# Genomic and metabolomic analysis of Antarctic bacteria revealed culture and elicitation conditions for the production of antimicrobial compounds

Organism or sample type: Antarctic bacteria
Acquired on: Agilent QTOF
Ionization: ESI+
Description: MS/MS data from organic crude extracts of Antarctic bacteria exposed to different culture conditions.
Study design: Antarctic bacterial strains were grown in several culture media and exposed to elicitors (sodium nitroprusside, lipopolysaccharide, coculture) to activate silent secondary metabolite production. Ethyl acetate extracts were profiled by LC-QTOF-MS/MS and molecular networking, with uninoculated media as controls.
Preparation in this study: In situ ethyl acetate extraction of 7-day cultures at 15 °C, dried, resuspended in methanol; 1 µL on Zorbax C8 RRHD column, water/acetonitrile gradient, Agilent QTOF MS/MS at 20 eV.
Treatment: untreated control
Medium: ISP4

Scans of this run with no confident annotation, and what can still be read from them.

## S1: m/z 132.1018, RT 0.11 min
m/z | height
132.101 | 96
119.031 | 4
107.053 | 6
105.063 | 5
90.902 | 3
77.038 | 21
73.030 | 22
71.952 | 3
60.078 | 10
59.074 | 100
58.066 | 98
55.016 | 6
Likely Beta-alanine betaine, C[N+](C)(C)CCC(=O)[O-] or a close isomer (C6H13NO2, [M+H]+). A better scan would help confirm this. (p = 0.72).
Annotated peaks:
m/z 132.101 precursor
m/z 58.066 C3H8N+ dimethyliminium
m/z 55.016 C3H3O+ loss of C3H11NO
Structure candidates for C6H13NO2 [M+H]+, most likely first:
Beta-alanine betaine, C[N+](C)(C)CCC(=O)[O-]: 0.72
something else: 0.28

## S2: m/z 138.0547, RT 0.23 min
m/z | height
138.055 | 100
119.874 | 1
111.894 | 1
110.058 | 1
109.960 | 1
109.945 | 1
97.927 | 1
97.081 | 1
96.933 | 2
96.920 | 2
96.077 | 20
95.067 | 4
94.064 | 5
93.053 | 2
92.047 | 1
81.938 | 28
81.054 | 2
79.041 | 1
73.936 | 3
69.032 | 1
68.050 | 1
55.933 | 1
Ion formula C7H8NO2+; adduct and structure open. A better scan would help confirm this.

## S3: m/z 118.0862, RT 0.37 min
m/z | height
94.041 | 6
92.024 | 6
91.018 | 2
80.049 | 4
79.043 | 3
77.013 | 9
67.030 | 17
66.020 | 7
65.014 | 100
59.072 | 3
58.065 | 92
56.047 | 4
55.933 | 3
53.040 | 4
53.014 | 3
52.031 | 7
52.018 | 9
Ion formula C5H12NO2+; adduct and structure open. Much of the strong signal is not assigned to this ion.

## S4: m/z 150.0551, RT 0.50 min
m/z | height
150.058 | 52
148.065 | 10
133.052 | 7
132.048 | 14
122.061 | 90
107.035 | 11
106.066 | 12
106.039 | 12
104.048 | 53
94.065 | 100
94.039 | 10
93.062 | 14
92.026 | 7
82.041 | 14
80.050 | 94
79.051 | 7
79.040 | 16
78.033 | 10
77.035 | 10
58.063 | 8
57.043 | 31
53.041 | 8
Neutral losses: CO to 122.061, CO2 to 106.066. Fragments with one fitting formula: 106.066 C7H8N+, 80.050 C5H6N+. No confident formula. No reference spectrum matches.

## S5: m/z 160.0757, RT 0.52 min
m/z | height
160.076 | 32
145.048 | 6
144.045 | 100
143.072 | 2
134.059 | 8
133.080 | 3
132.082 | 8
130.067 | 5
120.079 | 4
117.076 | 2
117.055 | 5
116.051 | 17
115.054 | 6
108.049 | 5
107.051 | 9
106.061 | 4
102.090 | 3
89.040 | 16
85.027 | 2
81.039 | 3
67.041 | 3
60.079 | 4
C10H10NO+; most likely C10H9NO as [M+H]+. No structure assigned. (p = 0.83).
Annotated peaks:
m/z 160.076 precursor
m/z 144.045 C9H6NO+ loss of CH4
m/z 134.059 C8H8NO+ loss of C2H2
m/z 132.082 C9H10N+ loss of CO
m/z 115.054 C9H7+ loss of CH3NO

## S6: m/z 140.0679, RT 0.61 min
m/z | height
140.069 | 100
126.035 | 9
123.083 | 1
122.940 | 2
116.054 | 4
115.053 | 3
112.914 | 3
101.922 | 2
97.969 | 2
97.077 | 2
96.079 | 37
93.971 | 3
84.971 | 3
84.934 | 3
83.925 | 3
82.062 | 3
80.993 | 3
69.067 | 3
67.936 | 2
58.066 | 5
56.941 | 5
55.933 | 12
C5H11NNaO2+; most likely C5H11NO2 as [M+Na]+. No structure assigned. A better scan would help confirm this. (p = 0.80).
Annotated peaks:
m/z 140.069 precursor
m/z 96.079 C4H11NNa+ loss of CO2
m/z 82.062 C3H9NNa+ loss of C2H2O2
m/z 58.066 C3H8N+ loss of C2H3NaO2

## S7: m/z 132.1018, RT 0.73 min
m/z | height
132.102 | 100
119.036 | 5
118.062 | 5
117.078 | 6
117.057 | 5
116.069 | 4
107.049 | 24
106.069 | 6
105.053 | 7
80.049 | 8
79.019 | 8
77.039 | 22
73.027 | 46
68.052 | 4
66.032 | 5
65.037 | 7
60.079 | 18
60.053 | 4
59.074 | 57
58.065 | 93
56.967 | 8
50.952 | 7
C6H14NO2+; most likely C6H13NO2 as [M+H]+. No structure assigned. (p = 0.87).
Annotated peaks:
m/z 132.102 precursor
m/z 80.049 C5H6N+ loss of CH8O2
m/z 73.027 C3H5O2+ loss of C3H9N
m/z 66.032 C4H4N+ loss of C2H10O2
m/z 65.037 C5H5+ loss of CH9NO2
m/z 58.065 C3H8N+ loss of C3H6O2
Structure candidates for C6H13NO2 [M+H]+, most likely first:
Beta-alanine betaine, C[N+](C)(C)CCC(=O)[O-]: 0.54
something else: 0.46

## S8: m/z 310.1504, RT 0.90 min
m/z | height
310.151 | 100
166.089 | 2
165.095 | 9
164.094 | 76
Ion formula probably C13H20N5O4+. A better scan would help confirm this. (p = 0.81)

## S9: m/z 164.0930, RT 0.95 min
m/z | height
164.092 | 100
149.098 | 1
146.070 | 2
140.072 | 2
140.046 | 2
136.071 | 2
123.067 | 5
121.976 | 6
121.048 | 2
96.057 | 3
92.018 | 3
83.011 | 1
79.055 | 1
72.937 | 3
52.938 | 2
Ion formula C7H10N5+; adduct and structure open. A better scan would help confirm this.

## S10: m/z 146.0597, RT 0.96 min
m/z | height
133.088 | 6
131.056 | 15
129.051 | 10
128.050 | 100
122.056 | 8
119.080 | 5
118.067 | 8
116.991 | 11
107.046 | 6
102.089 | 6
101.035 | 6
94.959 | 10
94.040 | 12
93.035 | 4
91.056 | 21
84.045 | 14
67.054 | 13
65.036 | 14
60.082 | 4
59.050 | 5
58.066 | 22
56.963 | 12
Ion formula C9H8NO+; adduct and structure open.

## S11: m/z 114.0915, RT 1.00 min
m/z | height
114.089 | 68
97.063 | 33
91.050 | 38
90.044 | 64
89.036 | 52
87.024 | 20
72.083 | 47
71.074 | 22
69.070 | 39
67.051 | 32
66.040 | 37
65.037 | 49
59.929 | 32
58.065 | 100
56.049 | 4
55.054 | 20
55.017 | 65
Neutral losses: CH3NO to 69.070, C3H9N to 55.017. Fragments with one fitting formula: 69.070 C5H9+, 58.065 C3H8N+, 55.054 C4H7+, 55.017 C3H3O+. No confident formula. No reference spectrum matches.

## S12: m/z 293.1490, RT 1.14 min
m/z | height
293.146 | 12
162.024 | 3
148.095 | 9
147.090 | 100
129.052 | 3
Neutral losses: C6H10O4 to 147.090. Tentative formulas, best first: C15H21N2O4+ 0.64. The first would be C15H20N2O4 as [M+H]+. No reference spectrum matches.

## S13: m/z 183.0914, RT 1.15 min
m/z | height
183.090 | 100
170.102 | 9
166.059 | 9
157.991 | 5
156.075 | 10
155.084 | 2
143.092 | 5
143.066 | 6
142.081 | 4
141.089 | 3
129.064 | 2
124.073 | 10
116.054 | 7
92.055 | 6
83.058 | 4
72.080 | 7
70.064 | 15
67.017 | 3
Ion formula C12H11N2+; adduct and structure open. A better scan would help confirm this.

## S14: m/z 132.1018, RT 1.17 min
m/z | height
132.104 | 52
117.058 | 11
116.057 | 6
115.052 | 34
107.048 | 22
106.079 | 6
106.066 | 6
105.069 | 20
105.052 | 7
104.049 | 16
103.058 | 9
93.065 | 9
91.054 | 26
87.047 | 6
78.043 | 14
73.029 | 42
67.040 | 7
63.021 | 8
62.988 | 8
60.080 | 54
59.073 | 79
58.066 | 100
Neutral losses: C3H9N to 73.029. Fragments with one fitting formula: 73.029 C3H5O2+, 60.080 C3H10N+, 58.066 C3H8N+. Tentative formulas, best first: C6H14NO2+ 0.33. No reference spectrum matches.

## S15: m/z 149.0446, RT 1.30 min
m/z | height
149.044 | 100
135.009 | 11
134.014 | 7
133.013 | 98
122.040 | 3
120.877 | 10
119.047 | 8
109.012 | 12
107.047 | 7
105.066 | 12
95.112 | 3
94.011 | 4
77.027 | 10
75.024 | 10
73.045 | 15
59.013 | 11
Fragments with one fitting formula: 59.013 C2H3O2+. Tentative formulas, best first: C6H5N4O+ 0.50. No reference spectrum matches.

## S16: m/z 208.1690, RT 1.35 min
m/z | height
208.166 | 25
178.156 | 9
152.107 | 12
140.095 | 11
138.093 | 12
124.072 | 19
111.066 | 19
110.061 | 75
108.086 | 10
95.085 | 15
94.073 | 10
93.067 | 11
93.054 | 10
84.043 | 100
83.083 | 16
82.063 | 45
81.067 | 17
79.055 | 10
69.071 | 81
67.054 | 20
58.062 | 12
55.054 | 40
C13H22NO+; most likely C13H21NO as [M+H]+. No structure assigned. (p = 0.79).
Annotated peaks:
m/z 152.107 C9H14NO+ loss of C4H8
m/z 110.061 C6H8NO+ loss of C7H14
m/z 95.085 C7H11+
m/z 84.043 C4H6NO+
m/z 82.063 C5H8N+
m/z 79.055 C6H7+
m/z 69.071 C5H9+
m/z 67.054 C5H7+
m/z 55.054 C4H7+

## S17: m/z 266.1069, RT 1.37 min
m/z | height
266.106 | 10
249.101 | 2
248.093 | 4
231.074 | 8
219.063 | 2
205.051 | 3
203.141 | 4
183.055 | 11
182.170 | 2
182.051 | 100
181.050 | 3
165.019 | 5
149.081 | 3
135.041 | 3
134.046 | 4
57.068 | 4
[M+H]+ of C11H15N5OS, probably CSc1nc(NCC=C(C)CO)c2[nH]cnc2n1. (p = 0.77).
Structure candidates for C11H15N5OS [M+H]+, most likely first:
CSc1nc(NCC=C(C)CO)c2[nH]cnc2n1: 0.77
something else: 0.23

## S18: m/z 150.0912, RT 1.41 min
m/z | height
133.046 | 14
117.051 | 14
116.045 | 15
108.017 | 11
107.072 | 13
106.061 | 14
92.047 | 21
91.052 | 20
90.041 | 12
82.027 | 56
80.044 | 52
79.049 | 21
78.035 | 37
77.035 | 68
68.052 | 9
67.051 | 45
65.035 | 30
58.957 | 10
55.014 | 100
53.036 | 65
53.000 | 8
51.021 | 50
Ion formula probably C9H12NO+. Much of the strong signal is not assigned to this ion.

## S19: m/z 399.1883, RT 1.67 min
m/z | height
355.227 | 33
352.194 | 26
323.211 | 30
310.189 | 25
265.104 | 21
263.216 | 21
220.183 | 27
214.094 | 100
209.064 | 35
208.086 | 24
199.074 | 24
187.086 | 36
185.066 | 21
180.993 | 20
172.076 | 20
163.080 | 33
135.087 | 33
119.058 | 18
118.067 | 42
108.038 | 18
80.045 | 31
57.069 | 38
Ion formula probably C19H33ClNaO5+. This spectrum alone may not be enough to confirm it.

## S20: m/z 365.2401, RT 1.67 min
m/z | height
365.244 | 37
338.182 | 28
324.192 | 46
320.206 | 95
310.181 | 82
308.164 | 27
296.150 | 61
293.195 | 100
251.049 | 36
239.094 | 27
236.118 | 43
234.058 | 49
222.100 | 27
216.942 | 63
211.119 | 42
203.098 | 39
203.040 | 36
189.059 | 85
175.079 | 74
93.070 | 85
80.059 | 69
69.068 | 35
Fragments with one fitting formula: 93.070 C7H9+. No confident formula. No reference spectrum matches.

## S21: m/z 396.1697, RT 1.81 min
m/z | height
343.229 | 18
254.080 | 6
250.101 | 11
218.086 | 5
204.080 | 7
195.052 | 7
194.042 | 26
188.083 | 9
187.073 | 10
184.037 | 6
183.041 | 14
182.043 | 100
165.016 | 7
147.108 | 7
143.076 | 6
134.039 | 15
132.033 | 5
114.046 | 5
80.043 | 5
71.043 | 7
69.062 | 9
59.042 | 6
Ion formula probably C17H26N5O4S+. Likely class: Purine nucleosides. A better scan would help confirm this. (p = 0.69).
Annotated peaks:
m/z 254.080 C15H12NO3+
m/z 250.101 C12H16N3OS+
m/z 195.052 C7H7N4O3+
m/z 183.041 C7H7N2O4+
m/z 182.043 C8H8NO4+

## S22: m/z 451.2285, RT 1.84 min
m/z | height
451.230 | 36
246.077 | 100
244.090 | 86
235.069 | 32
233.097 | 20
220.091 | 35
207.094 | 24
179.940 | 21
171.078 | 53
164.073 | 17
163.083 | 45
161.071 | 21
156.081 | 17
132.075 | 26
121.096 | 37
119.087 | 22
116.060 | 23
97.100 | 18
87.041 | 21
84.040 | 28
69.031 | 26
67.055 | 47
Ion formula C22H36NaO8+; adduct and structure open. Another ion of the same compound would help confirm this.
